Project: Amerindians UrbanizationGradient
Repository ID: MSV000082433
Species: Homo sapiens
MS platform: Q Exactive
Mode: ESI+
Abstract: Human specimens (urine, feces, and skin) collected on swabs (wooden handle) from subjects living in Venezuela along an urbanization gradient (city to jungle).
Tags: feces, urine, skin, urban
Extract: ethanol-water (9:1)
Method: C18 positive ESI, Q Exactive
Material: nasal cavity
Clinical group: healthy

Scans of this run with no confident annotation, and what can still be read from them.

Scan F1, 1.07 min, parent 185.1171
84.960: I = 999 | 125.060: I = 669 <C7H9O2+ (C3H8O lost)> | 85.065: I = 389 <C5H9O+> | 109.065: I = 295 <C7H9O+ (C3H8O2 lost)> | 143.997: I = 256 | 102.970: I = 250 | 167.107: I = 248 <C10H15O2+ (H2O lost)> | 107.086: I = 220 <C8H11+ (C2H6O3 lost)> | 111.081: I = 192 <C7H11O+ (C3H6O2 lost)> | 139.076: I = 189 <C8H11O2+ (C2H6O lost)> | 121.065: I = 175 <C8H9O+ (C2H8O2 lost)> | 125.096: I = 170 | 162.008: I = 168 | 149.096: I = 139 <C10H13O+ (2 H2O lost)>
Annotation: Ion C10H17O3+, likely [M+H]+ of C10H16O3; structure open. Confidence 0.85.

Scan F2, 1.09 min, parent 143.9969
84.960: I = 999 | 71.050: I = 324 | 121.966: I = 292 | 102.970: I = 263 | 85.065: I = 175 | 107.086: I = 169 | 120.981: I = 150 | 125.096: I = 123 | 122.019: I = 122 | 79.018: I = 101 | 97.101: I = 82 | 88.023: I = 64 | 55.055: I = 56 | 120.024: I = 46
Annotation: Small ions: 79.018 C5H3O+. Formula: undetermined. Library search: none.

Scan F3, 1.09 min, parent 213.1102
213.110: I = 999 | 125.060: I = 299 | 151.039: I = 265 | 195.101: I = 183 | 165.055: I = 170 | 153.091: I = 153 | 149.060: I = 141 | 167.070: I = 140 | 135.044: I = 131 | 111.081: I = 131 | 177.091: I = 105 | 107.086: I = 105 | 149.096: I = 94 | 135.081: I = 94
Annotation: Formula: undetermined. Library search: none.

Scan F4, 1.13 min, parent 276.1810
241.107: I = 999 | 223.097: I = 760 | 161.060: I = 758 | 99.080: I = 540 <C6H11O+> | 205.087: I = 523 | 116.071: I = 477 <C5H10NO2+> | 137.060: I = 422 <C8H9O2+> | 195.101: I = 419 <C11H15O3+ (C2H11NO2 lost)> | 99.044: I = 405 <C5H7O2+> | 259.116: I = 236 | 70.066: I = 231 <C4H8N+> | 189.021: I = 223 | 131.049: I = 217 <C9H7O+> | 127.075: I = 207 <C7H11O2+>
Annotation: Composition C13H26NO5+; not identified further. A better scan would help confirm this. Confidence 0.97.

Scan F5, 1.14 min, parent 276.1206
276.123: I = 999 <C13H19NNaO4+ precursor> | 223.096: I = 151 <C12H15O4+ (CH4NNa lost)> | 161.059: I = 147 <C10H9O2+> | 241.107: I = 136 | 137.060: I = 120 <C8H9O2+> | 99.081: I = 107 <C6H11O+> | 181.086: I = 96 <C10H13O3+ (C3H6NNaO lost)> | 116.071: I = 89 <C5H10NO2+> | 177.091: I = 78 <C11H13O2+ (C2H6NNaO2 lost)> | 131.049: I = 74 <C9H7O+> | 205.086: I = 72 <C12H13O3+ (CH6NNaO lost)> | 163.075: I = 48 <C10H11O2+> | 165.091: I = 38 <C10H13O2+> | 206.995: I = 37
Annotation: Tentative composition C13H19NNaO4+. Confidence 0.59.

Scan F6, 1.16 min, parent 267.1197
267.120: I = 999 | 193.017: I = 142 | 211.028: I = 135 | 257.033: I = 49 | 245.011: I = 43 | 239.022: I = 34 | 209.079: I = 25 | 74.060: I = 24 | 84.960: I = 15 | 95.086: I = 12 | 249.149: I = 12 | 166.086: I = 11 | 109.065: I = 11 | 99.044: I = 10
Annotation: Composition C12H20NaO5+; not identified further. This ion alone may not settle the call.

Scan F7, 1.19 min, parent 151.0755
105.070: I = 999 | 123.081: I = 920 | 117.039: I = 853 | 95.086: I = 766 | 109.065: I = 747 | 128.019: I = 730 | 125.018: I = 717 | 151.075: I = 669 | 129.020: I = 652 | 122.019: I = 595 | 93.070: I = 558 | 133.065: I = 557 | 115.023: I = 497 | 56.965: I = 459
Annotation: Composition C9H11O2+; not identified further.

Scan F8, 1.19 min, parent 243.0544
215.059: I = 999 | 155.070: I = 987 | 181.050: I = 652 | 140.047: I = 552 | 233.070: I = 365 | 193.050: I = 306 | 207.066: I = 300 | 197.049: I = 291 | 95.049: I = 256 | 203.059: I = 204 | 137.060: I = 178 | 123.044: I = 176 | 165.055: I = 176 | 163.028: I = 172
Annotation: Losses from the precursor: CO to 215.059, CH2O2 to 197.049. Tentative formulas, best first: C10H12ClN2O3+ 0.14. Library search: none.

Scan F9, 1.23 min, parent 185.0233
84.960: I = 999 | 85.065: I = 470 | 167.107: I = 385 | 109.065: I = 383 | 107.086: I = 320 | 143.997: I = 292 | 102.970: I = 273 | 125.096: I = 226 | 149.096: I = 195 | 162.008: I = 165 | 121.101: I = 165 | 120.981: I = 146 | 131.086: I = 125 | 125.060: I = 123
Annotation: Probably not a sample metabolite as such: calcium adduct ion, CaC6H8N3Na+. A better scan would help confirm this. Confidence 0.72.

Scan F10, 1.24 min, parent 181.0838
181.084: I = 999 <C8H14NaO3+ precursor> | 93.070: I = 136 <C7H9+ (CH5NaO3 lost)> | 135.080: I = 130 | 121.065: I = 124 <C8H9O+ (H5NaO2 lost)> | 163.075: I = 96 | 123.044: I = 90 | 111.968: I = 84 | 95.049: I = 74 <C6H7O+ (C2H7NaO2 lost)> | 99.044: I = 66 <C5H7O2+ (C3H7NaO lost)> | 107.086: I = 60 <C8H11+ (H3NaO3 lost)> | 129.979: I = 46 | 139.075: I = 42 <C8H11O2+ (H3NaO lost)> | 83.049: I = 38 <C5H7O+ (C3H7NaO2 lost)> | 56.965: I = 30
Annotation: Tentative composition C8H14NaO3+. The call may need more than this one scan. Confidence 0.72.

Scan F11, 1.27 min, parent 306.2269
137.060: I = 999 <C8H9O2+> | 153.091: I = 474 <C9H13O2+> | 95.049: I = 359 <C6H7O+> | 225.149: I = 279 <C13H21O3+ (C2H11NO2 lost)> | 99.044: I = 201 <C5H7O2+> | 85.029: I = 125 <C4H5O2+> | 123.080: I = 113 | 107.049: I = 110 <C7H7O+> | 109.065: I = 108 <C7H9O+> | 253.143: I = 105 | 253.108: I = 103 | 191.071: I = 82 | 207.138: I = 76 <C13H19O2+ (C2H13NO3 lost)> | 130.086: I = 75
Annotation: Tentative composition C15H32NO5+. A better scan would help confirm this. Confidence 0.72.

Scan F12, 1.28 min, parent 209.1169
84.960: I = 999 | 151.076: I = 987 <C9H11O2+ (C3H6O lost)> | 109.065: I = 949 <C7H9O+> | 155.107: I = 818 <C9H15O2+ (C3H2O lost)> | 149.096: I = 619 <C10H13O+ (C2H4O2 lost)> | 143.997: I = 410 | 99.044: I = 380 <C5H7O2+> | 191.107: I = 345 <C12H15O2+ (H2O lost)> | 123.081: I = 327 | 107.086: I = 305 <C8H11+> | 93.070: I = 269 <C7H9+> | 102.970: I = 268 | 131.086: I = 248 <C10H11+ (C2H6O3 lost)> | 149.060: I = 248 <C9H9O2+ (C3H8O lost)>
Annotation: Composition C12H17O3+; not identified further. Confidence 1.00.

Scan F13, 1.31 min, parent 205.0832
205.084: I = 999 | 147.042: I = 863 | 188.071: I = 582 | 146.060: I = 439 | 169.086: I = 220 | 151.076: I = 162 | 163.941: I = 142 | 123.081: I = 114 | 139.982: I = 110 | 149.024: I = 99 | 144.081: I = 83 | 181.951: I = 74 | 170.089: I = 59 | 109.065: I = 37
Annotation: Tentative composition C10H14NaO3+.

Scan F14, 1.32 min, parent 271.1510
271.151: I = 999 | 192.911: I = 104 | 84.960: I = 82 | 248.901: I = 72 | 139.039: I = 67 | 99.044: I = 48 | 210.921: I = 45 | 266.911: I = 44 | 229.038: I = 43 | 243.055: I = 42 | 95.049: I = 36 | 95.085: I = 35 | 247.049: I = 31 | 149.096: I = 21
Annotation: Small ions: 95.085 C7H11+. Formula: undetermined. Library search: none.

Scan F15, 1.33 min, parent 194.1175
194.118: I = 999 <C11H16NO2+ precursor> | 135.044: I = 386 <C8H7O2+ (C3H9N lost)> | 58.066: I = 113 <C3H8N+> | 149.096: I = 101 <C10H13O+ (CH3NO lost)> | 107.086: I = 89 <C8H11+ (C3H5NO2 lost)> | 135.080: I = 73 | 109.959: I = 72 | 177.091: I = 60 <C11H13O2+ (NH3 lost)> | 131.086: I = 48 <C10H11+ (CH5NO2 lost)> | 105.070: I = 45 <C8H9+ (C3H7NO2 lost)> | 121.101: I = 42 | 109.065: I = 42 <C7H9O+ (C4H7NO lost)> | 93.070: I = 38 <C7H9+> | 108.961: I = 32
Annotation: Ion C11H16NO2+, likely [M+H]+ of C11H15NO2; structure open. Confidence 0.85.

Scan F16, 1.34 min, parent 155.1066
113.964: I = 999 | 155.107: I = 579 <C9H15O2+ precursor> | 131.974: I = 578 | 97.065: I = 546 <C6H9O+ (C3H6O lost)> | 81.070: I = 512 <C6H9+ (C3H6O2 lost)> | 72.937: I = 506 | 95.049: I = 496 <C6H7O+ (C3H8O lost)> | 67.055: I = 429 <C5H7+ (C4H8O2 lost)> | 99.044: I = 405 <C5H7O2+ (C4H8 lost)> | 109.065: I = 401 <C7H9O+ (C2H6O lost)> | 111.044: I = 397 <C6H7O2+ (C3H8 lost)> | 95.086: I = 320 <C7H11+ (C2H4O2 lost)> | 137.060: I = 248 | 90.948: I = 229
Annotation: Ion C9H15O2+, likely [M+H]+ of C9H14O2; structure open. Confidence 0.90.

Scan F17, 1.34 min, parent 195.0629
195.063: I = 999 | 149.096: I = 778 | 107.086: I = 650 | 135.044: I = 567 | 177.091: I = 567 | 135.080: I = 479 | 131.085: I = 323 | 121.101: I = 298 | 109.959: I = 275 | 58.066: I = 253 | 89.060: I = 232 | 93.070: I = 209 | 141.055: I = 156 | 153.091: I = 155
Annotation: Tentative composition C8H12NaO4+. A better scan would help confirm this.

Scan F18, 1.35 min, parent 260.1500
95.049: I = 999 <C6H7O+> | 215.060: I = 986 | 116.986: I = 864 | 98.975: I = 782 | 207.101: I = 721 <C12H15O3+ (2 H2O + NH3 lost)> | 134.996: I = 707 | 233.069: I = 640 | 225.113: I = 503 <C12H17O4+ (H2O + NH3 lost)> | 203.060: I = 480 | 109.065: I = 421 <C7H9O+> | 97.065: I = 380 <C6H9O+> | 84.081: I = 379 <C5H10N+> | 153.091: I = 365 <C9H13O2+> | 123.081: I = 309
Annotation: Ion C12H22NO5+, likely [M+H]+ of C12H21NO5; structure open. A better scan would help confirm this. Confidence 0.74.

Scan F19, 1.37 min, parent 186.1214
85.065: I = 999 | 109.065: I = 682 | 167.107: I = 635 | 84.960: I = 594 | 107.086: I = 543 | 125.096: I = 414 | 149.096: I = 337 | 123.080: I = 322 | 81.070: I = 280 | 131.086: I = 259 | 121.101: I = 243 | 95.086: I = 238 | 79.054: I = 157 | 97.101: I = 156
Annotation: Formula: undetermined. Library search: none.

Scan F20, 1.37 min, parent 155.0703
113.964: I = 999 | 131.974: I = 566 | 81.070: I = 556 <C6H9+ (C2H2O3 lost)> | 95.049: I = 536 <C6H7O+ (C2H4O2 lost)> | 67.055: I = 531 <C5H7+ (C3H4O3 lost)> | 72.937: I = 521 | 97.065: I = 488 <C6H9O+ (C2H2O2 lost)> | 111.044: I = 487 <C6H7O2+ (C2H4O lost)> | 109.065: I = 440 <C7H9O+ (CH2O2 lost)> | 99.044: I = 440 <C5H7O2+ (C3H4O lost)> | 155.070: I = 295 <C8H11O3+ precursor> | 95.086: I = 292 | 137.060: I = 242 <C8H9O2+ (H2O lost)> | 90.948: I = 215
Annotation: Composition C8H11O3+; not identified further. Confidence 0.99.

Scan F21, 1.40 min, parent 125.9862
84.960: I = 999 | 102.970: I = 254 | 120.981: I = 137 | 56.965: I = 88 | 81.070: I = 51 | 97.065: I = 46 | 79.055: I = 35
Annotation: Probably not a sample metabolite as such: calcium adduct ion, CaC3H4NO2+. Confidence 0.65.

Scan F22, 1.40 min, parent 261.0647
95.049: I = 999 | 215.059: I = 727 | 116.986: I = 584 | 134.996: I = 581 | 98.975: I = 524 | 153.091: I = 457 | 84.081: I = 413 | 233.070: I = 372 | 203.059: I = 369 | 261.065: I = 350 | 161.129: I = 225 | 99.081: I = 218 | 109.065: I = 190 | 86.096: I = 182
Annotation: Probably not a sample metabolite as such: calcium adduct ion, CaC9H17O6+. Confidence 0.55.

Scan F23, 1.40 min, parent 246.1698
183.102: I = 999 <C10H15O3+ (C2H9NO lost)> | 165.091: I = 461 <C10H13O2+ (C2H11NO2 lost)> | 85.029: I = 286 <C4H5O2+> | 151.075: I = 220 <C9H11O2+ (C3H13NO2 lost)> | 211.097: I = 216 | 125.060: I = 211 <C7H9O2+> | 246.169: I = 186 <C12H24NO4+ precursor> | 193.086: I = 171 | 201.044: I = 120 | 109.065: I = 120 <C7H9O+> | 123.080: I = 109 | 137.097: I = 99 <C9H13O+> | 229.105: I = 99 | 99.044: I = 97 <C5H7O2+>
Annotation: Tentative composition C12H24NO4+. Confidence 0.88.

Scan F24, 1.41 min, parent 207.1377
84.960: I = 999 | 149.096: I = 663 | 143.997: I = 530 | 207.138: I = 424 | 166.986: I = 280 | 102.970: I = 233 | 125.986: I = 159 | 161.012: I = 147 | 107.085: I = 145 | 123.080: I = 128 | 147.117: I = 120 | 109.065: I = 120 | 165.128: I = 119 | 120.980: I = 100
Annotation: Composition C13H19O2+; not identified further. Much of the strong signal is not assigned to this ion.

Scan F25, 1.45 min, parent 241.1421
241.142: I = 999 <C13H21O4+ precursor> | 99.044: I = 756 <C5H7O2+> | 181.050: I = 398 | 223.096: I = 384 | 181.086: I = 376 <C10H13O3+ (C3H8O lost)> | 183.101: I = 333 <C10H15O3+ (C3H6O lost)> | 123.080: I = 325 | 95.049: I = 299 <C6H7O+> | 223.132: I = 263 <C13H19O3+ (H2O lost)> | 165.091: I = 260 <C10H13O2+ (C3H8O2 lost)> | 95.085: I = 248 <C7H11+> | 107.086: I = 223 <C8H11+> | 93.070: I = 214 <C7H9+> | 97.065: I = 208 <C6H9O+>
Annotation: Composition C13H21O4+; not identified further. A better scan would help confirm this. Confidence 0.92.
Chance of each structure for C13H20O4 [M+H]+: 0.08 tridecane-2,5,8,11-tetrone, CCC(=O)CCC(=O)CCC(=O)CCC(C)=O; 0.05 tridecane-2,5,8,12-tetrone, CC(=O)CCCC(=O)CCC(=O)CCC(C)=O; 0.05 tridecane-2,5,9,12-tetrone, CC(=O)CCC(=O)CCCC(=O)CCC(C)=O; 0.82 none of these

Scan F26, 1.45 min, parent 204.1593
123.081: I = 999 | 151.076: I = 652 | 169.086: I = 547 | 187.097: I = 315 | 127.075: I = 227 <C7H11O2+ (C3H11NO lost)> | 141.091: I = 225 <C8H13O2+ (C2H9NO lost)> | 109.065: I = 209 <C7H9O+ (C3H13NO2 lost)> | 95.086: I = 209 <C7H11+> | 81.070: I = 197 <C6H9+> | 139.982: I = 135 | 105.070: I = 134 <C8H9+ (C2H13NO3 lost)> | 99.081: I = 127 <C6H11O+> | 188.072: I = 118 | 97.065: I = 91 <C6H9O+>
Annotation: Ion C10H22NO3+, likely [M+NH4]+ of C10H18O3; structure open. Confidence 0.76.

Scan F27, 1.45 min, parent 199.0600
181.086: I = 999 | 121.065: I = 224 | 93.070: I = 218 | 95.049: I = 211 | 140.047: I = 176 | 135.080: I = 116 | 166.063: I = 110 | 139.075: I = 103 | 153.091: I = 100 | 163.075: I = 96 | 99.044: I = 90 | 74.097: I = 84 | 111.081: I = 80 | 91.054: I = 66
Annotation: Ion C9H11O5+, likely [M+H]+ of C9H10O5; structure open.

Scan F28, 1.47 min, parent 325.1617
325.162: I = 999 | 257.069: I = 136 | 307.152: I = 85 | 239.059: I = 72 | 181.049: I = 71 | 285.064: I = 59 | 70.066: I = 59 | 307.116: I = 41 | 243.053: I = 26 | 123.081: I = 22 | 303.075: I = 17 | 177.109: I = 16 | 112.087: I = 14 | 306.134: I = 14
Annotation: Losses from the precursor: H2O to 307.152. Small ions: 70.066 C4H8N+. Formula: undetermined. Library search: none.

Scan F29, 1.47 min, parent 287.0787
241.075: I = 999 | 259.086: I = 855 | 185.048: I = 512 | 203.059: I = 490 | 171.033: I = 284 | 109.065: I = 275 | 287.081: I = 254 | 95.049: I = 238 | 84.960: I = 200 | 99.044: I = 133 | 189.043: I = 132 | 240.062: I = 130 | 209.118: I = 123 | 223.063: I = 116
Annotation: Reads as metal adduct ion. Confidence 0.51.
